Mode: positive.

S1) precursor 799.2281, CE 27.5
61.0292 → 1
69.0342 → 5 C4H5O+
71.0498 → 1
81.0340 → 3
83.0498 → 1
85.0289 → 10 C4H5O2+
97.0288 → 5 C5H5O2+
99.0445 → 2
109.0286 → 8 C6H5O2+
121.0285 → 2
127.0390 → 8 C6H7O3+
129.0546 → 1
145.0492 → 3
153.0179 → 3
165.0183 → 1
187.0600 → 4 C8H11O5+
205.0704 → 4 C8H13O6+
287.0545 → 100 C15H11O6+
288.0576 → 3
315.1336 → 6
433.1122 → 5 C21H21O10+
449.1060 → 2
Annotation: Tentatively CC(=O)OC1C(C)OC(OCC2OC(Oc3c(-c4ccc(O)cc4)oc4cc(O)cc(O)c4c3=O)C(OC3OC(CO)C(O)C(O)C3O)C(O)C2O)C(O)C1O or a related isomer (C35H42O21, [M+H]+). Class: Flavonoids.
Possible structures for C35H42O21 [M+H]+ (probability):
CC(=O)OC1C(C)OC(OCC2OC(Oc3c(-c4ccc(O)cc4)oc4cc(O)cc(O)c4c3=O)C(OC3OC(CO)C(O)C(O)C3O)C(O)C2O)C(O)C1O 8%
CC(=O)OC1C(C)OC(OC2C(Oc3c(-c4ccc(O)cc4)oc4cc(OC5OC(CO)C(O)C(O)C5O)cc(O)c4c3=O)OC(CO)C(O)C2O)C(O)C1O (in silico) 5%
something else 87%

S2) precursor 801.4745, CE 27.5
57.0344 → 2 C3H5O+
61.0290 → 5 C2H5O2+
67.0550 → 4 C5H7+
69.0342 → 3 C4H5O+
73.0292 → 3 C3H5O2+
79.0548 → 5 C6H7+
81.0342 → 1 C5H5O+
81.0705 → 5 C6H9+
85.0291 → 4 C4H5O2+
91.0398 → 2 C3H7O3+
91.0548 → 3 C7H7+
93.0702 → 5 C7H9+
95.0862 → 3 C7H11+
97.0287 → 5 C5H5O2+
97.1016 → 1 C7H13+
105.0706 → 2 C8H9+
107.0855 → 2 C8H11+
121.1019 → 2 C9H13+
333.2029 → 6 C18H30NaO4+
491.2591 → 7
551.2830 → 2 C27H44NaO10+
801.4740 → 100 precursor
Annotation: C43H70NaO12+; most likely C43H70O12 as [M+Na]+. No structure assigned.

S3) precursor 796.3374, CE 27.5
69.0342 → 7 C4H5O+
85.0288 → 5 C4H5O2+
95.0496 → 7 C6H7O+
97.0289 → 7 C5H5O2+
105.0338 → 54 C7H5O+
108.0814 → 2 C7H10N+
167.0706 → 2 C9H11O3+
181.0499 → 3 C9H9O4+
191.0700 → 4 C11H11O3+
221.0972 → 3 C16H13O+
249.0917 → 2 C17H13O2+
287.0539 → 6
370.1663 → 3 C21H24NO5+
371.1497 → 3 C21H23O6+
506.2197 → 4
524.2261 → 3
538.2428 → 4 C30H36NO8+
556.2536 → 5 C30H38NO9+
574.2656 → 5 C30H40NO10+
634.2840 → 6
736.3182 → 3 C36H50NO15+ (loss of C2H4O2)
796.3367 → 100 precursor
Annotation: Best ion formula, uncertain: C38H54NO17+.

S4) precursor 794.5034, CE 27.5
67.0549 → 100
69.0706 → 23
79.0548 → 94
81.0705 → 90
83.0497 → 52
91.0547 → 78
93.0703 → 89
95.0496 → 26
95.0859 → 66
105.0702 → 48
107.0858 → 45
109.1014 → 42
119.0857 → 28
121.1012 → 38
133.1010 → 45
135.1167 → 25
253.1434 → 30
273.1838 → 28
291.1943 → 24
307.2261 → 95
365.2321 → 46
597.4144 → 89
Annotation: Low-mass fragments fit 135.1167 C10H15+, 133.1010 C10H13+, 121.1012 C9H13+, 119.0857 C9H11+, 109.1014 C8H13+, 107.0858 C8H11+, 105.0702 C8H9+, 95.0859 C7H11+, 95.0496 C6H7O+, 93.0703 C7H9+, 91.0547 C7H7+, 83.0497 C5H7O+, 81.0705 C6H9+, 79.0548 C6H7+, 69.0706 C5H9+, 67.0549 C5H7+.

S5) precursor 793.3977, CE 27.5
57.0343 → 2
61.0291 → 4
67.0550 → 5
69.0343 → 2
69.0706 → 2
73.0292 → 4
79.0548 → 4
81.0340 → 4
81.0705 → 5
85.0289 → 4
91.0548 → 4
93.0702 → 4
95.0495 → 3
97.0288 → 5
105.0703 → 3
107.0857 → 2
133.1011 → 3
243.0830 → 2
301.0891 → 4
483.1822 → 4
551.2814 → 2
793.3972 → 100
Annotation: Low-mass fragments fit 133.1011 C10H13+, 107.0857 C8H11+, 105.0703 C8H9+, 97.0288 C5H5O2+, 95.0495 C6H7O+, 93.0702 C7H9+, 91.0548 C7H7+, 85.0289 C4H5O2+, 81.0705 C6H9+, 81.0340 C5H5O+, 79.0548 C6H7+, 73.0292 C3H5O2+, 69.0706 C5H9+, 69.0343 C4H5O+, 67.0550 C5H7+, 61.0291 C2H5O2+.

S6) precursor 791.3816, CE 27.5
55.0551 → 3 C4H7+
57.0343 → 2 C3H5O+
61.0292 → 6 C2H5O2+
67.0551 → 3 C5H7+
69.0342 → 4 C4H5O+
69.0706 → 2 C5H9+
73.0291 → 4 C3H5O2+
79.0549 → 4 C6H7+
81.0341 → 3 C5H5O+
81.0705 → 5 C6H9+
85.0289 → 5 C4H5O2+
91.0394 → 3 C3H7O3+
91.0548 → 3 C7H7+
93.0703 → 4 C7H9+
97.0288 → 5 C5H5O2+
107.0859 → 2 C8H11+
145.1010 → 2 C11H13+
163.1115 → 2 C11H15O+
243.0836 → 4 C9H16NaO6+
467.1883 → 10 C21H32NaO10+
565.2611 → 5 C27H42NaO11+
791.3806 → 100 precursor
Annotation: Best ion formula, uncertain: C39H60NaO15+.

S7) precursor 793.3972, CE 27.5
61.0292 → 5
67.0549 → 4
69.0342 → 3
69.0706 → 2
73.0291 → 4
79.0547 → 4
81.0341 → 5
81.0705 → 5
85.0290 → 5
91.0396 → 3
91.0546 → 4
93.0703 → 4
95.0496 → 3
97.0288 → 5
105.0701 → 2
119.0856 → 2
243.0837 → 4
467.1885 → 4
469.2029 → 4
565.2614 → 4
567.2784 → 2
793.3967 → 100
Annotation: Low-mass fragments fit 119.0856 C9H11+, 105.0701 C8H9+, 97.0288 C5H5O2+, 95.0496 C6H7O+, 93.0703 C7H9+, 91.0546 C7H7+, 91.0396 C3H7O3+, 85.0290 C4H5O2+, 81.0705 C6H9+, 81.0341 C5H5O+, 79.0547 C6H7+, 73.0291 C3H5O2+, 69.0706 C5H9+, 69.0342 C4H5O+, 67.0549 C5H7+.

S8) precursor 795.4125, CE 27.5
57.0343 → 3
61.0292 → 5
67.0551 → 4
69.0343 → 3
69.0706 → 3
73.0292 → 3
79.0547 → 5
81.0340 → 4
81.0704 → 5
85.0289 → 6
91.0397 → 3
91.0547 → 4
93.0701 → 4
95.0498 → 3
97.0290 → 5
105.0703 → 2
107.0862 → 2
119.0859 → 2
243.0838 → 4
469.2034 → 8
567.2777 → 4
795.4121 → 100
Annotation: Low-mass fragments fit 119.0859 C9H11+, 107.0862 C8H11+, 105.0703 C8H9+, 97.0290 C5H5O2+, 95.0498 C6H7O+, 93.0701 C7H9+, 91.0547 C7H7+, 91.0397 C3H7O3+, 85.0289 C4H5O2+, 81.0704 C6H9+, 81.0340 C5H5O+, 79.0547 C6H7+, 73.0292 C3H5O2+, 69.0706 C5H9+, 69.0343 C4H5O+, 61.0292 C2H5O2+, 57.0343 C3H5O+.

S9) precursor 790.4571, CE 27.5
55.0550 → 36 C4H7+
67.0549 → 65 C5H7+
69.0706 → 31 C5H9+
79.0548 → 60 C6H7+
81.0704 → 100 C6H9+
91.0547 → 52 C7H7+
93.0703 → 43 C7H9+
95.0496 → 32 C6H7O+
95.0859 → 30 C7H11+
105.0702 → 39 C8H9+
107.0857 → 32 C8H11+
109.0650 → 31 C7H9O+
119.0856 → 36 C9H11+
129.0546 → 29 C6H9O3+
133.1011 → 27 C10H13+
147.1166 → 26 C11H15+
275.2003 → 54 C18H27O2+
301.1641 → 67 C15H25O6+
349.2366 → 25 C21H33O4+
367.2470 → 28 C21H35O5+
575.3572 → 47
593.3676 → 54 C33H53O9+
Annotation: Tentatively the lipid MGDG 30:5;O5 (C39H64O15, [M+NH4]+).

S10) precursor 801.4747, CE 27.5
57.0342 → 2 C3H5O+
61.0291 → 6 C2H5O2+
67.0550 → 6 C5H7+
69.0341 → 3 C4H5O+
73.0290 → 4 C3H5O2+
79.0548 → 5 C6H7+
81.0341 → 2 C5H5O+
81.0704 → 4 C6H9+
85.0289 → 5 C4H5O2+
91.0394 → 3 C3H7O3+
91.0545 → 3 C7H7+
93.0703 → 5 C7H9+
95.0859 → 3 C7H11+
97.0288 → 5 C5H5O2+
101.0235 → 2 C4H5O3+
107.0860 → 2 C8H11+
119.0860 → 2 C9H11+
121.1013 → 2 C9H13+
333.2035 → 3 C18H30NaO4+
491.2602 → 7 C25H40NaO8+
551.2792 → 2
801.4741 → 100 precursor
Annotation: Best ion formula, uncertain: C43H70NaO12+.

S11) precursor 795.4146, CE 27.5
61.0291 → 4 C2H5O2+
67.0549 → 6 C5H7+
69.0343 → 4 C4H5O+
79.0548 → 5 C6H7+
81.0705 → 5 C6H9+
85.0289 → 5 C4H5O2+
91.0396 → 3 C3H7O3+
91.0551 → 4 C7H7+
93.0705 → 4 C7H9+
97.0286 → 6 C5H5O2+
105.0705 → 3 C8H9+
119.0858 → 3 C9H11+
243.0853 → 4
301.0889 → 9 C11H18NaO8+
333.2034 → 4 C18H30NaO4+
385.1823 → 7 C17H30NaO8+
485.1975 → 6
551.2831 → 11
623.3058 → 4
693.3810 → 4 C35H58NaO12+
777.4005 → 3 C39H62NaO14+ (loss of H2O)
795.4099 → 100 precursor
Annotation: C39H64NaO15+; most likely C39H64O15 as [M+Na]+. No structure assigned.

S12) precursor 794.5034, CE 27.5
67.0549 → 57 C5H7+
69.0706 → 30 C5H9+
79.0548 → 53 C6H7+
81.0705 → 48 C6H9+
83.0861 → 13 C6H11+
91.0547 → 32 C7H7+
93.0703 → 57 C7H9+
95.0495 → 16 C6H7O+
95.0859 → 27 C7H11+
97.1015 → 15 C7H13+
105.0700 → 21 C8H9+
107.0858 → 20 C8H11+
109.1012 → 17 C8H13+
119.0858 → 18 C9H11+
121.1011 → 21 C9H13+
131.0854 → 14 C10H11+
223.1322 → 18 C13H19O3+
273.1848 → 14 C18H25O2+
291.1950 → 96 C18H27O3+
307.2262 → 100 C19H31O3+
365.2317 → 50 C21H33O5+
597.4138 → 89 C37H57O6+
Annotation: C43H72NO12+; most likely C43H68O12 as [M+NH4]+. No structure assigned.

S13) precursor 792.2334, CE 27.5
69.0342 → 4
70.0658 → 100
81.0340 → 6 C5H5O+
85.0288 → 3
97.0288 → 2
99.0445 → 1
109.0286 → 6 C6H5O2+
112.0758 → 88
113.0795 → 1
116.0707 → 2
121.0285 → 2
127.0390 → 3
140.0704 → 65
158.0810 → 9 C7H12NO3+
187.0598 → 2
266.1020 → 3
284.1124 → 15 C13H18NO6+
287.0545 → 29 C15H11O6+
288.0578 → 1
302.1222 → 2
329.0646 → 3
588.1683 → 2
Annotation: Best ion formula, uncertain: C36H42NO19+.

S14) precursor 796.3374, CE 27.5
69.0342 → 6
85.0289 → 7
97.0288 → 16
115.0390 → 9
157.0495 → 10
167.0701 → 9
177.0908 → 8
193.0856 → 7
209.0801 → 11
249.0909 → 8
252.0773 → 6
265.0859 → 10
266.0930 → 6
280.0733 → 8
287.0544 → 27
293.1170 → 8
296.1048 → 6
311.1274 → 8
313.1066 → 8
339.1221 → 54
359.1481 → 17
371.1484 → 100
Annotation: Low-mass fragments fit 115.0390 C5H7O3+, 97.0288 C5H5O2+, 85.0289 C4H5O2+, 69.0342 C4H5O+.

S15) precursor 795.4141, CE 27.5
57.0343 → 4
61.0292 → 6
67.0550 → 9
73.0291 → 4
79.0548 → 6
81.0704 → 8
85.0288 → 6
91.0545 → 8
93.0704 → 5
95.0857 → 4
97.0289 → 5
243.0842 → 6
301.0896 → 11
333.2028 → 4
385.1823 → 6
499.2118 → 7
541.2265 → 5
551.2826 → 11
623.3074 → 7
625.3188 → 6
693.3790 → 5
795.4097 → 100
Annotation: Low-mass fragments fit 97.0289 C5H5O2+, 95.0857 C7H11+, 93.0704 C7H9+, 91.0545 C7H7+, 85.0288 C4H5O2+, 81.0704 C6H9+, 79.0548 C6H7+, 73.0291 C3H5O2+, 67.0550 C5H7+, 61.0292 C2H5O2+, 57.0343 C3H5O+.

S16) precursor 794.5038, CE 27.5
57.0344 → 15 C3H5O+
67.0550 → 54 C5H7+
69.0706 → 29 C5H9+
79.0549 → 60 C6H7+
81.0705 → 55 C6H9+
91.0546 → 28 C7H7+
93.0704 → 49 C7H9+
95.0496 → 12 C6H7O+
95.0859 → 27 C7H11+
105.0703 → 26 C8H9+
107.0859 → 18 C8H11+
109.1016 → 12 C8H13+
119.0857 → 17 C9H11+
121.1014 → 21 C9H13+
131.0858 → 10 C10H11+
133.1012 → 12 C10H13+
135.1166 → 13 C10H15+
273.1843 → 13 C18H25O2+
291.1952 → 81 C18H27O3+
307.2266 → 100 C19H31O3+
365.2321 → 44 C21H33O5+
597.4144 → 75 C37H57O6+
Annotation: C43H72NO12+; most likely C43H68O12 as [M+NH4]+. No structure assigned.

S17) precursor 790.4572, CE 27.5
55.0187 → 33 C3H3O+
55.0550 → 69 C4H7+
67.0550 → 63 C5H7+
79.0548 → 69 C6H7+
81.0704 → 70 C6H9+
83.0860 → 45 C6H11+
91.0547 → 52 C7H7+
93.0703 → 57 C7H9+
95.0496 → 100 C6H7O+
95.0859 → 34 C7H11+
105.0702 → 41 C8H9+
107.0857 → 46 C8H11+
119.0857 → 39 C9H11+
129.0546 → 41 C6H9O3+
149.0959 → 35 C10H13O+
163.1116 → 47 C11H15O+
223.1325 → 50 C13H19O3+
275.2002 → 69 C18H27O2+
293.2106 → 46 C18H29O3+
301.1642 → 98 C15H25O6+
367.2471 → 47 C21H35O5+
593.3673 → 88 C33H53O9+
Annotation: Tentatively the lipid MGDG 30:5;O5 (C39H64O15, [M+NH4]+).

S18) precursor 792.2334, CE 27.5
61.0292 → 2
69.0342 → 31 C4H5O+
70.0658 → 100
81.0341 → 14 C5H5O+
85.0289 → 25 C4H5O2+
97.0288 → 28 C5H5O2+
99.0445 → 8 C5H7O2+
109.0286 → 67 C6H5O2+
112.0759 → 90
121.0285 → 2
127.0390 → 37 C6H7O3+
139.0389 → 4
140.0704 → 65
145.0493 → 9 C6H9O4+
158.0810 → 11 C7H12NO3+
169.0495 → 5 C8H9O4+
187.0599 → 8 C8H11O5+
205.0705 → 12 C8H13O6+
266.1014 → 4 C13H16NO5+
284.1123 → 12 C13H18NO6+
287.0547 → 13 C15H11O6+
329.0648 → 3
Annotation: Best ion formula, uncertain: C36H42NO19+.

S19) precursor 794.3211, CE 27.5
85.0290 → 6 C4H5O2+
91.0546 → 8 C7H7+
93.0339 → 6 C6H5O+
95.0495 → 6 C6H7O+
103.0545 → 17 C8H7+
106.0416 → 13 C7H6O+•
107.0495 → 6 C7H7O+
121.0649 → 15 C8H9O+
131.0491 → 24 C9H7O+
137.0595 → 44 C8H9O2+
148.0517 → 8
149.0596 → 26 C9H9O2+
151.0388 → 47 C8H7O3+
163.0752 → 15 C10H11O2+
167.0701 → 11 C9H11O3+
177.0544 → 18 C10H9O3+
181.0493 → 17 C9H9O4+
181.0855 → 14 C10H13O3+
191.0700 → 60 C11H11O3+
209.0805 → 100 C11H13O4+
263.0914 → 11 C14H15O5+
387.1429 → 22 C21H23O7+
Annotation: Tentatively COc1cc(C(O)C(CO)Oc2c(OC)cc(C3OC(c4cc(OC)c(O)c(OC)c4)C4COCC34)cc2OC)ccc1OC1OC(CO)C(O)C(O)C1O or a related isomer (C38H48O17, [M+NH4]+). Class: Lignan glycosides.

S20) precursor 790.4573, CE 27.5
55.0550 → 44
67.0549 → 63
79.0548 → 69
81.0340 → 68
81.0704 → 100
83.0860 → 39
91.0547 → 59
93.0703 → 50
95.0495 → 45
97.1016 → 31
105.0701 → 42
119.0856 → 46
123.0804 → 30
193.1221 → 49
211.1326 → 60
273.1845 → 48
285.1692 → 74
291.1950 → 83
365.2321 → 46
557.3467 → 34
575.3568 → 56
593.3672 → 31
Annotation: Low-mass fragments fit 123.0804 C8H11O+, 119.0856 C9H11+, 105.0701 C8H9+, 97.1016 C7H13+, 95.0495 C6H7O+, 93.0703 C7H9+, 91.0547 C7H7+, 83.0860 C6H11+, 81.0704 C6H9+, 81.0340 C5H5O+, 79.0548 C6H7+, 67.0549 C5H7+.

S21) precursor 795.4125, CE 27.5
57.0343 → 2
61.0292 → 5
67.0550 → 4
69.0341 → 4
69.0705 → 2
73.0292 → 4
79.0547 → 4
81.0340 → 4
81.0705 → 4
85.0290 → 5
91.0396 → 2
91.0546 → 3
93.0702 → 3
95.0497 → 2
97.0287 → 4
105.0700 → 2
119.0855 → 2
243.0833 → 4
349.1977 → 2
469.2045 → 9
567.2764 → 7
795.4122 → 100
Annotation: Low-mass fragments fit 119.0855 C9H11+, 105.0700 C8H9+, 97.0287 C5H5O2+, 95.0497 C6H7O+, 93.0702 C7H9+, 91.0546 C7H7+, 91.0396 C3H7O3+, 85.0290 C4H5O2+, 81.0705 C6H9+, 81.0340 C5H5O+, 79.0547 C6H7+, 73.0292 C3H5O2+, 69.0705 C5H9+, 69.0341 C4H5O+, 67.0550 C5H7+, 57.0343 C3H5O+.

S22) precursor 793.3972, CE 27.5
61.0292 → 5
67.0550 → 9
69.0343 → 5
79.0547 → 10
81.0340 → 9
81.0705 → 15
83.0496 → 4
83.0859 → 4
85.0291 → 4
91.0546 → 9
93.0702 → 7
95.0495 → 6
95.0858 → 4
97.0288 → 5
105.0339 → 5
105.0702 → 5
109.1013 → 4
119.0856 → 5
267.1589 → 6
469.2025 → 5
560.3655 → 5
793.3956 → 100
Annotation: Low-mass fragments fit 119.0856 C9H11+, 109.1013 C8H13+, 105.0702 C8H9+, 97.0288 C5H5O2+, 95.0858 C7H11+, 95.0495 C6H7O+, 93.0702 C7H9+, 91.0546 C7H7+, 85.0291 C4H5O2+, 83.0859 C6H11+, 83.0496 C5H7O+, 81.0705 C6H9+, 81.0340 C5H5O+, 79.0547 C6H7+, 69.0343 C4H5O+, 67.0550 C5H7+. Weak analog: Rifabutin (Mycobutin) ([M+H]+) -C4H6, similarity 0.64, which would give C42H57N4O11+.

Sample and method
Organism listed for the study: Aconitum carmichaelii
MS platform: Q Exactive
Title: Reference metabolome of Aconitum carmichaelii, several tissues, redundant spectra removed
